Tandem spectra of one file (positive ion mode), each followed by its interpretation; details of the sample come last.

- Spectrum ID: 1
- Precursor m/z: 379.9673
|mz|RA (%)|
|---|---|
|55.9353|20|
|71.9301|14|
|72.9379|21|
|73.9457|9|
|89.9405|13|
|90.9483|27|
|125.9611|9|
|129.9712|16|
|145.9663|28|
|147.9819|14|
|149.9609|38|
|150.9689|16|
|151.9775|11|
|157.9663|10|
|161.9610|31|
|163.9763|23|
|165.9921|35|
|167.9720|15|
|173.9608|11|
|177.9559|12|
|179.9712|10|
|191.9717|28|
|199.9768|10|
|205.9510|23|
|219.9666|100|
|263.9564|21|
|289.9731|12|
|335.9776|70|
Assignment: Likely inorganic or metal-containing ion. RT = 0.3 min

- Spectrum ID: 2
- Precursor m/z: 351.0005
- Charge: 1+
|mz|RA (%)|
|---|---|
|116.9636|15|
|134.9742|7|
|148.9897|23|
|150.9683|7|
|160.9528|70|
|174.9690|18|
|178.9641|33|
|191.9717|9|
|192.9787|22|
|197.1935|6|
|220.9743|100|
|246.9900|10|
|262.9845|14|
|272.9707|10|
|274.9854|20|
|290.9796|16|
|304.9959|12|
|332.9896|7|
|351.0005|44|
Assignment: Tentative composition C9H14NaO9P2+. RT = 0.4 min.
Peak assignments: 150.9683: CH6NaO3P2+; 160.9528: C2H4NaO3P2+; 174.9690: C3H6NaO3P2+; 178.9641: C2H6NaO4P2+; 192.9787: C3H8NaO4P2+; 220.9743: C4H8NaO5P2+; 246.9900: C6H10NaO5P2+; 262.9845: C6H10NaO6P2+; 272.9707: C9H7O6P2+; 274.9854: C7H10NaO6P2+; 290.9796: C7H10NaO7P2+; 304.9959: C8H12NaO7P2+; 332.9896: C9H12NaO8P2+; 351.0005: C9H14NaO9P2+ precursor

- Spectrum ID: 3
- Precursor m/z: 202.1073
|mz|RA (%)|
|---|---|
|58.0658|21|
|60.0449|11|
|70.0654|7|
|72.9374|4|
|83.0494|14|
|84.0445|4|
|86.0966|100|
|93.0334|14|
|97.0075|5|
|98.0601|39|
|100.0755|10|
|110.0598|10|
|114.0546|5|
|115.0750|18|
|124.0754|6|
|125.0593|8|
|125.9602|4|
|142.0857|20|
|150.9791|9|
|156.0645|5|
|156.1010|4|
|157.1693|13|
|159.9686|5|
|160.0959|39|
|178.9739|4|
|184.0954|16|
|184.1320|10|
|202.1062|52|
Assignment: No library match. No confident formula. Mass differences fit C2H2O to 160.0959, C2H4O2 to 142.0857. By mass alone: 114.0546 C5H8NO2+, 98.0601 C5H8NO+, 86.0966 C5H12N+, 83.0494 C5H7O+, 70.0654 C4H8N+, 60.0449 C2H6NO+, 58.0658 C3H8N+. Commonly read as 86.0966 (leucine or isoleucine immonium), though other structures fit. RT = 0.5 min

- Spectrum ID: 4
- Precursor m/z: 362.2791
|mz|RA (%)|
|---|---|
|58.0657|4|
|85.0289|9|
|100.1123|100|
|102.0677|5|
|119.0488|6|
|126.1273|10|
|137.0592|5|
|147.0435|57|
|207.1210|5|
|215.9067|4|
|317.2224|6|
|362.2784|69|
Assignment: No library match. No confident formula. By mass alone: 126.1273 C8H16N+, 100.1123 C6H14N+, 85.0289 C4H5O2+. RT = 0.6 min

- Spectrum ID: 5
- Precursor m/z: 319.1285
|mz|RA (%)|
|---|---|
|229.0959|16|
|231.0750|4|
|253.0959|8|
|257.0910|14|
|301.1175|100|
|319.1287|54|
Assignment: Likely formula C16H18N2O5 ([M+H]+, ion C16H19N2O5+). RT = 0.7 min

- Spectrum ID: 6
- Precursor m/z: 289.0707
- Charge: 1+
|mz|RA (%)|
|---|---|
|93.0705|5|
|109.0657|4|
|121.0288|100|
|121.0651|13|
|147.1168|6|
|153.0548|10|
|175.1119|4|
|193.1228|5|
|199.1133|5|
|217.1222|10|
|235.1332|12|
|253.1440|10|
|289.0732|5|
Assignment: Likely formula C15H12O6 ([M+H]+, ion C15H13O6+). RT = 1.5 min.
Peak assignments: 93.0705: C7H9+; 109.0657: C7H9O+; 121.0288: C7H5O2+; 121.0651: C8H9O+; 153.0548: C8H9O3+; 289.0732: C15H13O6+ precursor

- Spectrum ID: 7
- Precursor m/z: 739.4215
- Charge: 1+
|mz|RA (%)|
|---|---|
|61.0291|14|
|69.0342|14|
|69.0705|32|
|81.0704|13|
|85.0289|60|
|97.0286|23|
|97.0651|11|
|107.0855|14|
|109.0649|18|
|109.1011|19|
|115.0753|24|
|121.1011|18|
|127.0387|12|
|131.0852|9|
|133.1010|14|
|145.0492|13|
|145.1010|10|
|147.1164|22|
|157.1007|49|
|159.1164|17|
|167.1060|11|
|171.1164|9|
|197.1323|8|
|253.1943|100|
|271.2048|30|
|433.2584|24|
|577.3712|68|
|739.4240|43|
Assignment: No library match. No confident formula. Mass differences fit C6H10O5 to 577.3712. By mass alone: 171.1164 C13H15+, 147.1164 C11H15+, 145.1010 C11H13+, 133.1010 C10H13+, 131.0852 C10H11+, 121.1011 C9H13+, 109.1011 C8H13+, 109.0649 C7H9O+, 107.0855 C8H11+, 97.0651 C6H9O+, 97.0286 C5H5O2+, 85.0289 C4H5O2+, 81.0704 C6H9+, 69.0705 C5H9+, 69.0342 C4H5O+, 61.0291 C2H5O2+. RT = 2.2 min

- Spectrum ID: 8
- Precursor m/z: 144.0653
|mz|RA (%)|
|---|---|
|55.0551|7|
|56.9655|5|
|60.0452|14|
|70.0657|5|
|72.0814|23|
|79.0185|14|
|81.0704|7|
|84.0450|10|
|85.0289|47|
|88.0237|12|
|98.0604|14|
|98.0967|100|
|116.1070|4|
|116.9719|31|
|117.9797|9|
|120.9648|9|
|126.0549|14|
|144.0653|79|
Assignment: Composition C6H10NO3+; not identified further. RT = 6.0 min

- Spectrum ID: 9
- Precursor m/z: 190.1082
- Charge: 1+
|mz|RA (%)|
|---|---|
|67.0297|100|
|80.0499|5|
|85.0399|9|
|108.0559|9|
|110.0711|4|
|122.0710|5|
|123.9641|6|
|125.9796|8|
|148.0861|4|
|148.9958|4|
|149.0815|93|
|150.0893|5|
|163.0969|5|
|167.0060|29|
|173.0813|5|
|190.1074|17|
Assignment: Tentative composition C9H12N5+. A better scan would help confirm this. RT = 8.1 min.
Peak assignments: 67.0297: C3H3N2+; 80.0499: C5H6N+; 108.0559: C5H6N3+; 110.0711: C5H8N3+; 122.0710: C6H8N3+; 149.0815: C7H9N4+; 190.1074: C9H12N5+ precursor

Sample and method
Species: Solanum tuberosum
Instrument: Orbitrap
Material: tuber skin (periderm)
Extract: methanol with 1% acetic acid
